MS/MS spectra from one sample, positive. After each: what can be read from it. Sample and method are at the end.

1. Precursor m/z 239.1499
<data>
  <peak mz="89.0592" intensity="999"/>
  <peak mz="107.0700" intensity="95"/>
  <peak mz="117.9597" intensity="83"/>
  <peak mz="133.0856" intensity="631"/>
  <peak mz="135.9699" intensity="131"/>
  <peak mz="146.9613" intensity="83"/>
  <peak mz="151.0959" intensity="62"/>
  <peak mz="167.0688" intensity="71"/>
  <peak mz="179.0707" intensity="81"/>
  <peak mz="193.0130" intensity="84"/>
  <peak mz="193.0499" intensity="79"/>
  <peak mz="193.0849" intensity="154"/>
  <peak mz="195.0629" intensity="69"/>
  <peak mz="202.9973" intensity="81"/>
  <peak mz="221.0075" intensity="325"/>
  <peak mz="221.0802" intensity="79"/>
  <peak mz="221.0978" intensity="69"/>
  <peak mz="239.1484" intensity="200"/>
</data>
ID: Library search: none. No formula scored well. Fragments with one fitting formula: 133.0856 C6H13O3+, 107.0700 C4H11O3+, 89.0592 C4H9O2+. Observed at 0.7 min.

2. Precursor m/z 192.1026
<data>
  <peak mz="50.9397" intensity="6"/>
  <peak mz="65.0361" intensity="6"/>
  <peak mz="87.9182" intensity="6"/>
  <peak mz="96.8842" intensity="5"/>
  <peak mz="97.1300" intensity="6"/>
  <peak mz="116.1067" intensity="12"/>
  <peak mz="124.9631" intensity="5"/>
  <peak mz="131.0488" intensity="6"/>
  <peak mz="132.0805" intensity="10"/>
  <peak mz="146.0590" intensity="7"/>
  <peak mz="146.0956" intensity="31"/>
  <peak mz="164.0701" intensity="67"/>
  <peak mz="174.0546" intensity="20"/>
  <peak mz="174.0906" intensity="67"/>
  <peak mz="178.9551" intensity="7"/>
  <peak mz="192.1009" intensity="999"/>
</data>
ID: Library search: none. No formula scored well. Precursor loses C2H4 to 164.0701, C2H4O2 to 132.0805. Fragments with one fitting formula: 146.0956 C10H12N+, 132.0805 C9H10N+, 116.1067 C6H14NO+. Observed at 1.1 min.

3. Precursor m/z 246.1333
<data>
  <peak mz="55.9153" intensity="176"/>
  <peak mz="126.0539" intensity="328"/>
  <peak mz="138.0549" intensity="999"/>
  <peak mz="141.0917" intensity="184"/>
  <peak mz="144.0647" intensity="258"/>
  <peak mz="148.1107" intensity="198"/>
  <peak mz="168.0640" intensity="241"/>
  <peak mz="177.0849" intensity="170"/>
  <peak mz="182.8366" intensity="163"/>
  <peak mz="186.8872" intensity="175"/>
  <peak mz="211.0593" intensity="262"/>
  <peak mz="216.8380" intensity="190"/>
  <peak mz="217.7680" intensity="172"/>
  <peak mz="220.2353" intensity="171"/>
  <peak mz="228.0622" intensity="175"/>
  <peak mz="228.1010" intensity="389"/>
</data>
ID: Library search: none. No formula scored well. Fragments with one fitting formula: 144.0647 C6H10NO3+. Observed at 1.4 min.

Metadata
Source given for the study: environmental samples
Instrument: LTQ Orbitrap Elite
Sample metadata: material: sea spray aerosol on filter
Study: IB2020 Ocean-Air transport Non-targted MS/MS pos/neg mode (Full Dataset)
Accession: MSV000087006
